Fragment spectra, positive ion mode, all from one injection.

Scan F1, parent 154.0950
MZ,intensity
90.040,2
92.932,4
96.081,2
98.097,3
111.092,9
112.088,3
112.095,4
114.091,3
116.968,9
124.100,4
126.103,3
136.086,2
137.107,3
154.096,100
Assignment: No confident match or formula. Eluted at 32 s.

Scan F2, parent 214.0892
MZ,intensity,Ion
63.087,5,
83.086,9,C6H11+ loss of C4H5NO2S
88.076,57,C4H10NO+ loss of C6H6OS
106.065,6,C7H8N+ loss of C3H8O2S
114.055,5,C5H8NO2+ loss of C5H8S
214.089,100,C10H16NO2S+ (precursor)
Assignment: Ion C10H16NO2S+, likely [M+H]+ of C10H15NO2S; structure open. (p = 0.72). Eluted at 65 s.
Chance of each structure for C10H15NO2S [M+H]+: 3-[2-hydroxyethyl(methyl)amino]-1-thiophen-2-ylpropan-1-one, CN(CCO)CCC(=O)c1cccs1 0.12; 3-[2-hydroxyethyl(methyl)amino]-1-thiophen-3-ylpropan-1-one, CN(CCO)CCC(=O)c1ccsc1 0.05; not listed 0.83

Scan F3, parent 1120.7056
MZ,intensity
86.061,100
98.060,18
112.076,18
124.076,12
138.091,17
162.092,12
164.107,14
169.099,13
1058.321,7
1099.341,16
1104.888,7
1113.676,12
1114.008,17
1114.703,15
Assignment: Low-mass fragments fit 124.076 C7H10NO+, 112.076 C6H10NO+, 98.060 C5H8NO+, 86.061 C4H8NO+. Eluted at 97 s.

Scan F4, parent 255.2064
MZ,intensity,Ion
58.066,84,C3H8N+ loss of C11H19NO2
80.948,12,
84.081,11,C5H10N+ loss of C9H17NO2
89.060,30,
116.968,10,
123.055,10,C6H7N2O+ loss of C8H20O
123.117,9,C9H15+ loss of C5H12N2O2
128.071,19,C6H10NO2+ loss of C8H17N
133.086,15,
140.143,77,C9H18N+ loss of C5H9NO2
142.086,11,C7H12NO2+ loss of C7H15N
185.165,14,C10H21N2O+ loss of C4H6O
239.148,17,
255.206,100,C14H27N2O2+ (precursor)
Assignment: Tentative composition C14H27N2O2+. (p = 0.55). Eluted at 103 s.

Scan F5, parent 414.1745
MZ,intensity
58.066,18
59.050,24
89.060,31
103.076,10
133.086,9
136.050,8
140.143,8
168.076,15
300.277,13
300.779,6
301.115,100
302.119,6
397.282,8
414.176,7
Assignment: Low-mass fragments fit 140.143 C9H18N+, 133.086 C6H13O3+, 103.076 C5H11O2+, 89.060 C4H9O2+. Possible markers: 89.060 (polyethylene glycol unit). Eluted at 108 s.

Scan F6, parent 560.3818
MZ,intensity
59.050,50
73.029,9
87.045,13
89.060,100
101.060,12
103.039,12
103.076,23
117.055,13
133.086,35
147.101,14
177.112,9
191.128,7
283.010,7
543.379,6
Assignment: Low-mass fragments fit 133.086 C6H13O3+, 117.055 C5H9O3+, 103.076 C5H11O2+, 103.039 C4H7O3+, 101.060 C5H9O2+, 89.060 C4H9O2+, 87.045 C4H7O2+, 73.029 C3H5O2+. Possible markers: 133.086 (polyethylene glycol unit), 89.060 (polyethylene glycol unit). Eluted at 109 s.

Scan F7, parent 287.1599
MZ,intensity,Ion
60.082,3,
85.029,44,C4H5O2+
128.071,100,C6H10NO2+ loss of C7H13NO3
156.065,8,C7H10NO3+ loss of C6H13NO2
209.129,3,
226.082,4,
227.138,4,
241.154,10,C12H21N2O3+ loss of CH2O2
Assignment: Ion C13H23N2O5+, likely [M+H]+ of C13H22N2O5; structure open. Likely class: Carboxylic acids and derivatives. (p = 0.84). Eluted at 113 s.

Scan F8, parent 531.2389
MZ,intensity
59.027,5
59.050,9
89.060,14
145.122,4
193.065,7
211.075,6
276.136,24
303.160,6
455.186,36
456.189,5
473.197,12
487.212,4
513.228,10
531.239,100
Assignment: Tentative composition C33H31N4O3+. Eluted at 117 s.

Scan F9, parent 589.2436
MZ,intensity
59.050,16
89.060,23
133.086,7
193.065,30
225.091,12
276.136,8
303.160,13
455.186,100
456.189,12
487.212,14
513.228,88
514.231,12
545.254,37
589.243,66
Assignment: Neutral losses: CO2 to 545.254. Low-mass fragments fit 133.086 C6H13O3+, 89.060 C4H9O2+. Possible markers: 89.060 (polyethylene glycol unit). Eluted at 122 s.

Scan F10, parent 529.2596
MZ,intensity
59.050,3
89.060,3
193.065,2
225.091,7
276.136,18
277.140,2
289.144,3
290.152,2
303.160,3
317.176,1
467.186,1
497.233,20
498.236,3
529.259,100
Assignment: Ion C34H33N4O2+, likely [M+H]+ of C34H32N4O2; structure open. Eluted at 135 s.

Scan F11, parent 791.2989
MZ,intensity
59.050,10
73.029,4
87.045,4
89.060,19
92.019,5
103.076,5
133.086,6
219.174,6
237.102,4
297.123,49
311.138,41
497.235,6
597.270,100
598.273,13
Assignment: Low-mass fragments fit 103.076 C5H11O2+, 89.060 C4H9O2+. Possible markers: 89.060 (polyethylene glycol unit). Eluted at 136 s.

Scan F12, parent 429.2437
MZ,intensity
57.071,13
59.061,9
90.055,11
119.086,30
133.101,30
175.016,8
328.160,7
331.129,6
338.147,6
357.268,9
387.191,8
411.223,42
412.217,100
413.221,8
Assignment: Neutral losses: NH3 to 412.217. Low-mass fragments fit 133.101 C10H13+, 119.086 C9H11+, 90.055 C3H8NO2+, 59.061 C2H7N2+. Eluted at 137 s.

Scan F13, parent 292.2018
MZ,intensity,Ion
57.071,13,C4H9+
92.021,6,
95.086,3,C7H11+ loss of C9H15N3O2
109.101,6,C8H13+ loss of C8H13N3O2
121.029,3,C7H5O2+ loss of C9H21N3
125.071,7,C6H9N2O+ loss of C10H17NO
126.055,3,C6H8NO2+ loss of C10H18N2
149.060,10,C9H9O2+ loss of C7H17N3
208.144,3,
209.128,20,C11H17N2O2+ loss of C5H9N
218.128,10,C12H16N3O+ loss of C4H10O
243.251,3,
269.056,8,
292.201,100,C16H26N3O2+ (precursor)
Assignment: Tentative composition C16H26N3O2+. Possibly formed in the source. (p = 0.58). Eluted at 146 s.

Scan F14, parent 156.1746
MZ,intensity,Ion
55.055,11,C4H7+ loss of C6H15N
58.066,100,C3H8N+ loss of C7H14
69.070,15,C5H9+ loss of C5H13N
74.061,3,
83.050,3,
83.086,21,C6H11+ loss of C4H11N
96.081,3,
97.077,3,
97.102,8,C7H13+ loss of C3H9N
98.097,64,C6H12N+ loss of C4H10
99.081,3,
110.072,3,
114.952,11,
156.175,42,C10H22N+ (precursor)
Assignment: Tentative composition C10H22N+. The call may need more than this one scan. (p = 0.83). Eluted at 153 s.

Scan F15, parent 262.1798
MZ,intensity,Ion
58.030,44,C2H4NO+
81.070,77,C6H9+ loss of C10H15NO2
83.050,31,C5H7O+ loss of C11H17NO
83.086,52,C6H11+ loss of C10H13NO2
112.112,32,C7H14N+ loss of C9H10O2
121.028,25,C7H5O2+ loss of C9H19N
135.080,31,C9H11O+ loss of C7H13NO
140.107,68,C8H14NO+ loss of C8H10O
149.023,100,
149.060,15,C9H9O2+ loss of C7H15N
203.143,28,C14H19O+ loss of C2H5NO
215.143,14,C15H19O+ loss of CH5NO
219.137,31,
262.180,48,C16H24NO2+ (precursor)
Assignment: Tentative composition C16H24NO2+. (p = 0.60). Eluted at 171 s.

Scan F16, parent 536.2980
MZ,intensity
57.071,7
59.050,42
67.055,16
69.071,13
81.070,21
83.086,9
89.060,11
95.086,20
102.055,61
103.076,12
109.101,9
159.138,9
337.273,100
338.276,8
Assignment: Low-mass fragments fit 159.138 C9H19O2+, 109.101 C8H13+, 103.076 C5H11O2+, 102.055 C4H8NO2+, 95.086 C7H11+, 89.060 C4H9O2+, 83.086 C6H11+, 81.070 C6H9+. Eluted at 174 s.

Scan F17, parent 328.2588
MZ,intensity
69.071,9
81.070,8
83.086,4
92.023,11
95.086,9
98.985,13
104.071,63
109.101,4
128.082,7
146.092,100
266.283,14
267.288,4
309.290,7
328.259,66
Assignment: Low-mass fragments fit 128.082 C5H10N3O+, 104.071 C4H10NO2+, 95.086 C7H11+, 81.070 C6H9+, 69.071 C5H9+. Eluted at 181 s.

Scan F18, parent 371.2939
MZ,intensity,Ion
71.086,24,C5H11+
81.070,13,C6H9+
85.102,13,C6H13+
89.060,19,
93.070,12,C7H9+
95.086,18,C7H11+
116.968,15,
121.065,39,C8H9O+
135.117,13,C10H15+
165.091,20,C10H13O2+
195.036,15,
227.127,58,
228.131,13,
371.294,100,C25H39O2+ (precursor)
Assignment: Composition C25H39O2+; not identified further. Likely class: Steroids and steroid derivatives. (p = 1.00). Eluted at 220 s.

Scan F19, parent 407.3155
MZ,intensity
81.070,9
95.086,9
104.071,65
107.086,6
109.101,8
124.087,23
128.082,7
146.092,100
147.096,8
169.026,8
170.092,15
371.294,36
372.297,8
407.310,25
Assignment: Tentative composition C25H43O4+. Another ion of the same compound would help confirm this. Much of the strong signal is not assigned to this ion. Eluted at 221 s.

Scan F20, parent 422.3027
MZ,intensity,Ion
67.055,3,
71.086,4,
86.097,14,C5H12N+
125.000,8,C2H6O4P+
184.073,100,C5H15NO4P+
376.258,13,
403.320,4,
Assignment: Tentative composition C21H45NO5P+. (p = 0.74). Eluted at 223 s.

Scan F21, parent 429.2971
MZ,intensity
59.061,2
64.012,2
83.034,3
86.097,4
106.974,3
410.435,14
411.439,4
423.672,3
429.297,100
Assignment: Low-mass fragments fit 86.097 C5H12N+, 59.061 C2H7N2+. Possible markers: 86.097 (leucine or isoleucine immonium). Eluted at 223 s.

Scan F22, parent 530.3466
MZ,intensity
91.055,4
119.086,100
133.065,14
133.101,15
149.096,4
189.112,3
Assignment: Ranked ion formulas (unconfirmed): C31H48NO6+ (score 0.88, explains 89%). Assuming C31H48NO6+: assigned ions: 133.101 C10H13+, 133.065 C9H9O+, 119.086 C9H11+. Eluted at 229 s.

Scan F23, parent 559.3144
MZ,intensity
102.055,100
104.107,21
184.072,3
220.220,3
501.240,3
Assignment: Low-mass fragments fit 104.107 C5H14NO+, 102.055 C4H8NO2+. Possible markers: 104.107 (choline). Eluted at 254 s.

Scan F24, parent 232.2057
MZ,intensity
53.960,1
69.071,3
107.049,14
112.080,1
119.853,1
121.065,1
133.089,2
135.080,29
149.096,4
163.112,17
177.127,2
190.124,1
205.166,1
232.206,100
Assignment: Low-mass fragments fit 69.071 C5H9+. Eluted at 279 s.

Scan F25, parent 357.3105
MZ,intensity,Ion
57.070,8,C4H9+
60.045,17,C2H6NO+
69.070,17,C5H9+
71.086,10,C5H11+
81.070,15,C6H9+
85.040,21,C3H5N2O+
87.056,16,C3H7N2O+
88.022,8,
92.023,23,
95.086,10,C7H11+
109.101,8,C8H13+
254.285,17,C17H36N+ loss of C3H5NO3
282.279,25,C18H36NO+ loss of C2H5NO2
357.311,100,C20H41N2O3+ (precursor)
Assignment: Tentative composition C20H41N2O3+. (p = 0.78). Eluted at 280 s.

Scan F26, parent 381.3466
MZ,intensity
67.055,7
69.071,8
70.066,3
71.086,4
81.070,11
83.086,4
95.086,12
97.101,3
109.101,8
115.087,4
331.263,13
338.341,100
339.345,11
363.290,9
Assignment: Tentative composition C23H45N2O2+. Eluted at 306 s.

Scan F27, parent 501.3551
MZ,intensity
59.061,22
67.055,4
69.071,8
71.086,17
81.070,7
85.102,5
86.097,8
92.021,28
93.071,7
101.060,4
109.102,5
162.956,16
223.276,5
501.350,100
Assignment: Low-mass fragments fit 109.102 C8H13+, 101.060 C5H9O2+, 93.071 C7H9+, 86.097 C5H12N+, 81.070 C6H9+, 71.086 C5H11+. Possible markers: 86.097 (leucine or isoleucine immonium). Eluted at 316 s.

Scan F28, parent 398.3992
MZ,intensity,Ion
57.071,7,C4H9+
69.071,12,C5H9+
71.086,7,C5H11+
72.081,12,C4H10N+
73.085,6,
76.040,8,C2H6NO2+
77.936,5,
83.086,8,C6H11+
92.021,32,
132.102,7,C6H14NO2+
310.347,100,C21H44N+ loss of C4H8O2
395.941,7,
398.399,87,C25H52NO2+ (precursor)
Assignment: Ion C25H52NO2+, likely [M+H]+ of C25H51NO2; structure open. (p = 0.76). Eluted at 391 s.

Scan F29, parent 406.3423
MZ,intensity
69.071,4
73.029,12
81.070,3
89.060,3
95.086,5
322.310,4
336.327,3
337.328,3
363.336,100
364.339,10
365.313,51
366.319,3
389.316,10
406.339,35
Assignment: Tentative composition C24H44N3O2+. Eluted at 396 s.

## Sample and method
Sample origin: Homo sapiens
MS platform: Q-Exactive MS
Study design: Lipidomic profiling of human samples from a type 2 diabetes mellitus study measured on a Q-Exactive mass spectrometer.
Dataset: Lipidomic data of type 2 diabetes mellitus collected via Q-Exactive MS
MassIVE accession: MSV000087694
